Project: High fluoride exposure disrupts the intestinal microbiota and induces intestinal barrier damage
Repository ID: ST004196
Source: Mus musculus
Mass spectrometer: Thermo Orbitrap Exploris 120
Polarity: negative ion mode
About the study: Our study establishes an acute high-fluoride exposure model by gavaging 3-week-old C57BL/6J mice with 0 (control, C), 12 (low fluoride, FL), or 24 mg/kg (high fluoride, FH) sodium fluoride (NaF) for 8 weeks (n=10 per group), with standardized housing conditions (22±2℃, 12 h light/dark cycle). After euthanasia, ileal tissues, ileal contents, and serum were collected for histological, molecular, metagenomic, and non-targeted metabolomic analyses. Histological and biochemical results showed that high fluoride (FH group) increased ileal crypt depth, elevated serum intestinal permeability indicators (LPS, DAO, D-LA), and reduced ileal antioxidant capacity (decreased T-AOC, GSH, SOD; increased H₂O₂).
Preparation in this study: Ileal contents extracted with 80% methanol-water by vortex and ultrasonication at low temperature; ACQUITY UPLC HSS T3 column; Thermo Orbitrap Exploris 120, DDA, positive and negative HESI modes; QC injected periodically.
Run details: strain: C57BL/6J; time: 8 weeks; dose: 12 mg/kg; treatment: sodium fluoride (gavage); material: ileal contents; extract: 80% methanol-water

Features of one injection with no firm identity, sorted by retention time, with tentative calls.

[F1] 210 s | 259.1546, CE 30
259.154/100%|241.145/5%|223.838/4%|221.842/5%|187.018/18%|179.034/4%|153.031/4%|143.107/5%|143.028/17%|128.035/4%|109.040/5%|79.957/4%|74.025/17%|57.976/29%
Ion formula probably C13H23O5-. The spectrum may be mixed.

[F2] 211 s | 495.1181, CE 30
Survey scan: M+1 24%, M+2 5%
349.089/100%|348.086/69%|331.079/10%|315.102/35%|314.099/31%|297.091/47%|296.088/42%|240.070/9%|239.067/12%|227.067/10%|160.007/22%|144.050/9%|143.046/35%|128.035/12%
Candidate ion formulas, none certain: C20H23N4O9S-, score 0.40. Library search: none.

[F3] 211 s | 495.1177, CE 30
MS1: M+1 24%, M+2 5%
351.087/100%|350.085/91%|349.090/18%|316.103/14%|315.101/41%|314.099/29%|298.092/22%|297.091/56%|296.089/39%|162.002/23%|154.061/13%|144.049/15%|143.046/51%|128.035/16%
Candidate ion formulas, none certain: C20H23N4O9S-, score 0.22. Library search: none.

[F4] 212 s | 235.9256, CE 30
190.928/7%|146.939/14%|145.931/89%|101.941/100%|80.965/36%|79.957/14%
Reads as inorganic or metal-containing ion.

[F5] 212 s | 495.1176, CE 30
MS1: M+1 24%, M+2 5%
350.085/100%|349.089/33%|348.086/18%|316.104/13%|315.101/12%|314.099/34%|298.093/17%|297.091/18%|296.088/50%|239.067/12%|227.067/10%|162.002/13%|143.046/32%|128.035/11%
Formula: undetermined. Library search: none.

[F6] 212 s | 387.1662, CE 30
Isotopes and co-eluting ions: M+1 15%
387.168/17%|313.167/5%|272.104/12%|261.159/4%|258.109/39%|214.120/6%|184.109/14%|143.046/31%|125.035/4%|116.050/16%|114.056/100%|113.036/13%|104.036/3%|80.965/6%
Tentatively NC(CO)C(=O)NC(Cc1c[nH]c2ccccc12)C(=O)N1CCCC1C(=O)O or a related isomer (C19H24N4O5, [M-H]-). Class: Carboxylic acids and derivatives.
Candidates for C19H24N4O5 [M-H]-, with the chance of each: NC(CO)C(=O)NC(Cc1c[nH]c2ccccc12)C(=O)N1CCCC1C(=O)O 0.67; other 0.33
Assigned peaks: 113.036 = C4H5N2O2-; 114.056 = C5H8NO2-; 116.050 = C8H6N-; 125.035 = C5H5N2O2-; 143.046 = C5H7N2O3-; 184.109 = C8H14N3O2-; 214.120 = C9H16N3O3-; 258.109 = C10H16N3O5-; 272.104 = C14H14N3O3-; 313.167 = C17H21N4O2- (C2H2O3 lost); 387.168 = C19H23N4O5- (precursor)

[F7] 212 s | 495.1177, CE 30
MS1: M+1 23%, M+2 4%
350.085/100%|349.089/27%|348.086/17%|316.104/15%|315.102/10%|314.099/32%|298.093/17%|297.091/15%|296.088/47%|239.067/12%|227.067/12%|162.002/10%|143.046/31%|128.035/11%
Formula: undetermined. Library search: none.

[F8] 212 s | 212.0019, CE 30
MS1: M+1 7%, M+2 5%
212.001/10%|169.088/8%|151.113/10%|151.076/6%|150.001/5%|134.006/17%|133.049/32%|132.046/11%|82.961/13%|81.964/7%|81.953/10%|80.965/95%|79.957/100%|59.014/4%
Likely Indoxyl sulfate, O=S(=O)(O)Oc1c[nH]c2ccccc12 (C8H7NO4S, [M-H]-).
Candidates for C8H7NO4S [M-H]-, with the chance of each: Indoxyl sulfate, O=S(=O)(O)Oc1c[nH]c2ccccc12 0.84; other 0.16
Assigned peaks: 59.014 = C2H3O2-; 80.965 = HO3S-; 132.046 = C8H6NO- (SO3 lost); 134.006 = C7H4NS- (CH2O4 lost); 150.001 = C7H4NOS- (CH2O3 lost); 212.001 = C8H6NO4S- (precursor)

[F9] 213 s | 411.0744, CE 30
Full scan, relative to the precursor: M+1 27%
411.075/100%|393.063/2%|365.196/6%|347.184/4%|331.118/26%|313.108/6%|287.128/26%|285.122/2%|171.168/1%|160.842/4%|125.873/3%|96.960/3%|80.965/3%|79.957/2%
Ion C18H19O9S-, likely [M-H]- of C18H20O9S; structure open. This scan alone may not settle the call.
Candidates for C18H20O9S [M-H]-, with the chance of each: COc1ccc(C2Oc3cc(OS(=O)(=O)O)cc(OC)c3CC2O)cc1OC 0.07; O=C(O)CCc1ccc(OS(=O)(=O)O)c(-c2cc(CC(O)CO)ccc2O)c1 (in silico) 0.04; other 0.89
Assigned peaks: 80.965 = HO3S-; 96.960 = HO4S-; 287.128 = C17H19O4-; 313.108 = C18H17O5- (H2O4S lost); 331.118 = C18H19O6- (SO3 lost); 393.063 = C18H17O8S- (H2O lost); 411.075 = C18H19O9S- (precursor)

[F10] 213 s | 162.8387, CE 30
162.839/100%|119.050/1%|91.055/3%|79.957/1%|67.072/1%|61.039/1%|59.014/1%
Formula: undetermined. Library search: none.

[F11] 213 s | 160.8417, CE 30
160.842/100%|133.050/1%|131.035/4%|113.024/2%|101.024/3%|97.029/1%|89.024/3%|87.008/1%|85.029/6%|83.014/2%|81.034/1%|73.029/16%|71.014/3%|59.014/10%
Formula: undetermined. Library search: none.

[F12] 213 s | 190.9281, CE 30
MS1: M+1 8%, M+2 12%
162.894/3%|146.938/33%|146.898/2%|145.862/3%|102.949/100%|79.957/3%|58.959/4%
Reads as inorganic or metal-containing ion.

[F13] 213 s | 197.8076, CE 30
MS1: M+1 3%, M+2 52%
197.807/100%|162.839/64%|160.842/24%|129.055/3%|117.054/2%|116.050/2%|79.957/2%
Reads as inorganic or metal-containing ion. This scan alone may not settle the call.

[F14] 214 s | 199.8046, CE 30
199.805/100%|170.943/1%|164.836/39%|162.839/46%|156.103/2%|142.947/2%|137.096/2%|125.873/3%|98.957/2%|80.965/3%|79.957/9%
Reads as inorganic or metal-containing ion.

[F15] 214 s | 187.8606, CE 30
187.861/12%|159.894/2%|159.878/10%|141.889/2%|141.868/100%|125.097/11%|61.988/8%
Reads as inorganic or metal-containing ion.
